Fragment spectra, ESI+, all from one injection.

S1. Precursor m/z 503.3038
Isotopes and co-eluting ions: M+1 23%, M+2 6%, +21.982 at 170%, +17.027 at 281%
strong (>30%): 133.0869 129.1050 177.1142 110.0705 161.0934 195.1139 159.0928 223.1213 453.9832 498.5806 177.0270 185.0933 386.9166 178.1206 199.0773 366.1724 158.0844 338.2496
Ion formula probably C22H47O12+. Another ion of the same compound would help confirm this. Much of the strong signal is not assigned to this ion. Retention 513 s. Collision energy 15.

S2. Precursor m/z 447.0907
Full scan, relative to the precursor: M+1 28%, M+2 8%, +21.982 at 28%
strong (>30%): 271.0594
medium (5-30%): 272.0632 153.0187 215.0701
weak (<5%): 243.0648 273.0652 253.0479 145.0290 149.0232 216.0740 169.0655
Ion C21H19O11+, likely [M+H]+ of C21H18O11; structure open. Retention 517 s. Collision energy 15.

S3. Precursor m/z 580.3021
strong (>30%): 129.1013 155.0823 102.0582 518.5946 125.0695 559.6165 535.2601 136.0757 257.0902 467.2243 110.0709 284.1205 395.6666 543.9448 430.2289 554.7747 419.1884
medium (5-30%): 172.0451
Fragments with one fitting formula: 110.0709 C5H8N3+. Possible markers: 110.0709 (histidine immonium). No formula scored well. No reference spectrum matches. The spectrum may be mixed. Retention 478 s. Collision energy 15.

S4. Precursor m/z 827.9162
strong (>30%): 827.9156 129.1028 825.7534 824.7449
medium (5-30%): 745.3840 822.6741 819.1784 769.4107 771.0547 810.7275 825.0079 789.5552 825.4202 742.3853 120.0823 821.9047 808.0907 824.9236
Reads as multiply charged ion. Another ion of the same compound would help confirm this. Estimated probability 0.90. The spectrum may be mixed. Retention 543 s. Collision energy 15.

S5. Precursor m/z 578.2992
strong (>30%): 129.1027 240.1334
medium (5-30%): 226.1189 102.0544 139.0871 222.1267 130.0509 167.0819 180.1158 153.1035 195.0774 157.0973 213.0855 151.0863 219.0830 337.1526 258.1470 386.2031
Fragments with one fitting formula: 167.0819 C8H11N2O2+, 157.0973 C7H13N2O2+, 139.0871 C7H11N2O+, 129.1027 C6H13N2O+, 102.0544 C4H8NO2+. No formula scored well. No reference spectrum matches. The spectrum may be mixed. Retention 543 s. Collision energy 15.

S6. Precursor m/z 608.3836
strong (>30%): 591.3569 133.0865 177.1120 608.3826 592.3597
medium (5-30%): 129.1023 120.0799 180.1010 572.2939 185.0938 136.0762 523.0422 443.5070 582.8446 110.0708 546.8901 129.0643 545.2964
Ion formula probably C26H58NO14+. A better scan would help confirm this. The spectrum may be mixed. Retention 559 s. Collision energy 15.

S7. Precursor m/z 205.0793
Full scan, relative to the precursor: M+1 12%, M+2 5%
strong (>30%): 164.0408 [C8H8N2S+•] 163.0324 [C8H7N2S+ (loss of C3H6)]
medium (5-30%): 131.0605 [C8H7N2+ (loss of C3H6S)] 132.9043 165.0408 106.0651 [C7H8N+ (loss of C4H5NS)] 132.0700
weak (<5%): 165.0447 165.0299 149.9042 205.0757 136.0238 104.0514 130.0542 150.9132 150.9038 164.1428 165.0724
Ion C11H13N2S+, likely [M+H]+ of C11H12N2S; structure open. Class: Benzimidazoles. A better scan would help confirm this. Estimated probability 0.90. Retention 550 s. Collision energy 15.
Structure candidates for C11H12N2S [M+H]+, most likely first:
6-methyl-2-prop-2-enylsulfanyl-1H-benzimidazole, C=CCSc1nc2ccc(C)cc2[nH]1: 0.19
something else: 0.81

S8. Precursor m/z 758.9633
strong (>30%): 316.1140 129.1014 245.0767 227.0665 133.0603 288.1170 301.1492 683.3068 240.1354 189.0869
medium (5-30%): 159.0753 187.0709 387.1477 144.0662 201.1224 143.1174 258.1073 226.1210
Fragments with one fitting formula: 144.0662 C6H10NO3+. No formula scored well. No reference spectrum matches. The spectrum may be mixed. Retention 512 s. Collision energy 15.

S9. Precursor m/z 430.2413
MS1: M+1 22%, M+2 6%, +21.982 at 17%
strong (>30%): 216.1227 [C10H18NO4+] 159.0657 [C7H11O4+]
medium (5-30%): 123.1173 [C9H15+] 102.0915 [C5H12NO+] 115.0395 [C5H7O3+] 430.2390 217.1265 242.1394 [C12H20NO4+]
weak (<5%): 253.1772 160.0676 126.0536 129.1025 254.1777 217.1197 176.0925 164.0453 255.1694 210.0990
[M+H]+ of C21H35NO8; a weak lead is COC(=O)CCC(=O)OCCN1C(C)(C)CC(OC(=O)CCC(=O)OC)CC1(C)C or something close to it. Class: Carboxylic acids and derivatives. Estimated probability 0.53. Retention 577 s. Collision energy 15.
Structure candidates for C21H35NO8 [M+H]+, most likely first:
COC(=O)CCC(=O)OCCN1C(C)(C)CC(OC(=O)CCC(=O)OC)CC1(C)C: 0.45
something else: 0.55

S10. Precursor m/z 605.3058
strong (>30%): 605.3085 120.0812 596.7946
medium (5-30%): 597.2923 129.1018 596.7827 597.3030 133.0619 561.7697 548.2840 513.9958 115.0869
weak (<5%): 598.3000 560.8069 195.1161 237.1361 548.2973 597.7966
Reads as multiply charged ion. Another ion of the same compound would help confirm this. Estimated probability 0.90. The spectrum may be mixed. Retention 474 s. Collision energy 15.

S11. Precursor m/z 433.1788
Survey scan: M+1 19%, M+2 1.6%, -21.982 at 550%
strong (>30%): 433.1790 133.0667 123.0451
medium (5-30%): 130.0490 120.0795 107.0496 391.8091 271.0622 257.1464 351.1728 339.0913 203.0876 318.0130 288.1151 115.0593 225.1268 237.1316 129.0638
Fragments with one fitting formula: 123.0451 C7H7O2+, 107.0496 C7H7O+. No formula scored well. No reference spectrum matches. Retention 572 s. Collision energy 15.

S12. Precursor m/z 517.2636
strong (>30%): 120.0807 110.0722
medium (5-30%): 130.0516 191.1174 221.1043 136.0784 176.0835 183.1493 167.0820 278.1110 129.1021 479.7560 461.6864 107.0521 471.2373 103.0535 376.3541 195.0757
Fragments with one fitting formula: 167.0820 C8H11N2O2+, 120.0807 C8H10N+. Possible markers: 120.0807 (phenylalanine immonium). No formula scored well. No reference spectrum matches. The spectrum may be mixed. Retention 498 s. Collision energy 15.

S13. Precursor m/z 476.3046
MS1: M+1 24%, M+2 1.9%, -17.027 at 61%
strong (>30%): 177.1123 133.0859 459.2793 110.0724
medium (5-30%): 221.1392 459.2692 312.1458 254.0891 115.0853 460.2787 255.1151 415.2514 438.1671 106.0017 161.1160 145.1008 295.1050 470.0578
[M+NH4]+ of C20H42O11; best candidate, uncertain: decaethylene glycol, OCCOCCOCCOCCOCCOCCOCCOCCOCCOCCO. Retention 480 s. Collision energy 15.

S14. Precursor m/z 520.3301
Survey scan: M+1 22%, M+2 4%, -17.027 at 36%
strong (>30%): 133.0859 [C6H13O3+] 503.3072 [C22H47O12+ (loss of NH3)] 177.1111
medium (5-30%): 503.2933 134.0896 520.3281 [C22H50NO12+ precursor] 494.2545 110.0728 152.8206 129.0998 168.0518 467.7318 464.7446 141.1030 131.0689 364.2040 261.0516 504.3026 [C21H46NO12+ (loss of CH4)]
[M+NH4]+ of C22H46O12, probably undecaethylene glycol, OCCOCCOCCOCCOCCOCCOCCOCCOCCOCCOCCO. Estimated probability 0.81. Retention 510 s. Collision energy 15.
Structure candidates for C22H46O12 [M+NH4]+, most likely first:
undecaethylene glycol, OCCOCCOCCOCCOCCOCCOCCOCCOCCOCCOCCO: 0.81
something else: 0.19

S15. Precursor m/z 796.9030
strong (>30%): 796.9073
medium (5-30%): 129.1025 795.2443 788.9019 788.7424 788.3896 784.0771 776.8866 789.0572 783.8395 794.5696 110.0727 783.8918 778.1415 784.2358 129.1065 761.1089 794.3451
Reads as multiply charged ion. Another ion of the same compound would help confirm this. Estimated probability 0.90. The spectrum may be mixed. Retention 539 s. Collision energy 15.

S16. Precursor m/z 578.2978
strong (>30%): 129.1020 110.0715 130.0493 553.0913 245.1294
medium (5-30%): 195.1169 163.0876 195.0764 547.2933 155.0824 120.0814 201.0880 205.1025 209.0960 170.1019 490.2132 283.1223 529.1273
Fragments with one fitting formula: 120.0814 C8H10N+, 110.0715 C5H8N3+. Possible markers: 120.0814 (phenylalanine immonium), 110.0715 (histidine immonium). No formula scored well. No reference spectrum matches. The spectrum may be mixed. Retention 568 s. Collision energy 15.

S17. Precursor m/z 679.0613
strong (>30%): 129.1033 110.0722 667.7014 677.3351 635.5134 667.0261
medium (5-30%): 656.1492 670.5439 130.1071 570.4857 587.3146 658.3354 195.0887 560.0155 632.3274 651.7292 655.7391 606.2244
Fragments with one fitting formula: 129.1033 C6H13N2O+. No formula scored well. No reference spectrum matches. The spectrum may be mixed. Retention 570 s. Collision energy 15.

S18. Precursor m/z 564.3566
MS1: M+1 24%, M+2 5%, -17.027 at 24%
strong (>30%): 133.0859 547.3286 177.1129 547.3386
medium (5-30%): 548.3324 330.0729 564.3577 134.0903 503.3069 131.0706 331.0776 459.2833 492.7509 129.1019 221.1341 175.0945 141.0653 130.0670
Composition C24H54NO13+; not identified further. A better scan would help confirm this. Retention 537 s. Collision energy 15.

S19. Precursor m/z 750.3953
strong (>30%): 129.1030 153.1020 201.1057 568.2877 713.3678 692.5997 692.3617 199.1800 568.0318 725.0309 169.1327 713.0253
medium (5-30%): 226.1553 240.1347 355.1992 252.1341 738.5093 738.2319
Fragments with one fitting formula: 129.1030 C6H13N2O+. No formula scored well. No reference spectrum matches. The spectrum may be mixed. Retention 575 s. Collision energy 15.

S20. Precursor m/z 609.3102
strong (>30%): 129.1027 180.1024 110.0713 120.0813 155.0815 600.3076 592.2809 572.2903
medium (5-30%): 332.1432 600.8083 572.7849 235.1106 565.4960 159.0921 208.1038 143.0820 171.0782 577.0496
Fragments with one fitting formula: 159.0921 C10H11N2+, 143.0820 C6H11N2O2+, 129.1027 C6H13N2O+, 120.0813 C8H10N+, 110.0713 C5H8N3+. Possible markers: 159.0921 (tryptophan immonium), 120.0813 (phenylalanine immonium), 110.0713 (histidine immonium). No formula scored well. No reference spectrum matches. The spectrum may be mixed. Retention 579 s. Collision energy 15.

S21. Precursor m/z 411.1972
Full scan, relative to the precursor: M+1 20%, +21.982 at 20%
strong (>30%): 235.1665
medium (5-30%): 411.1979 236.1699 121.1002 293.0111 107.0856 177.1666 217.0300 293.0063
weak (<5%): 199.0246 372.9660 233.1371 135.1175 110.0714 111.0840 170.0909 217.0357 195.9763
Mass differences fit C6H8O6 to 235.1665. Fragments with one fitting formula: 107.0856 C8H11+. No formula scored well. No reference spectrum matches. Retention 563 s. Collision energy 15.

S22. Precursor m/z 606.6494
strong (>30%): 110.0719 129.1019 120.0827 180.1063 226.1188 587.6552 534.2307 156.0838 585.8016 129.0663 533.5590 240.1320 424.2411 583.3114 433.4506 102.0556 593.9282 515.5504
Fragments with one fitting formula: 129.0663 C5H9N2O2+, 102.0556 C4H8NO2+. No formula scored well. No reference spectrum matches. The spectrum may be mixed. Retention 573 s. Collision energy 15.

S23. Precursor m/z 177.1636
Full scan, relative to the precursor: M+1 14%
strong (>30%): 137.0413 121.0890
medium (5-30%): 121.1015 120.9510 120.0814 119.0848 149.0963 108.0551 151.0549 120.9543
Mass differences fit C4H8 to 121.1015. Fragments with one fitting formula: 121.1015 C9H13+. No formula scored well. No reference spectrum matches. Retention 572 s. Collision energy 15.

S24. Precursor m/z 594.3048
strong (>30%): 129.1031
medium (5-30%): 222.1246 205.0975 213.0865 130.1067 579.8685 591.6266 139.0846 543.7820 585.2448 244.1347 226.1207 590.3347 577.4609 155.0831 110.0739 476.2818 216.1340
Fragments with one fitting formula: 129.1031 C6H13N2O+. No formula scored well. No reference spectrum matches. The spectrum may be mixed. Retention 545 s. Collision energy 15.

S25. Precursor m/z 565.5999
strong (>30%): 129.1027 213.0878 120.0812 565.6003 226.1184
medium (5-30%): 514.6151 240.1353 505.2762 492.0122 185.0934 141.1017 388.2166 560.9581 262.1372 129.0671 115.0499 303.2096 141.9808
Fragments with one fitting formula: 129.1027 C6H13N2O+, 120.0812 C8H10N+, 115.0499 C4H7N2O2+. Possible markers: 120.0812 (phenylalanine immonium). No formula scored well. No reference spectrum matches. The spectrum may be mixed. Retention 554 s. Collision energy 15.

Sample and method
Instrument: Waters SYNAPT G2-S
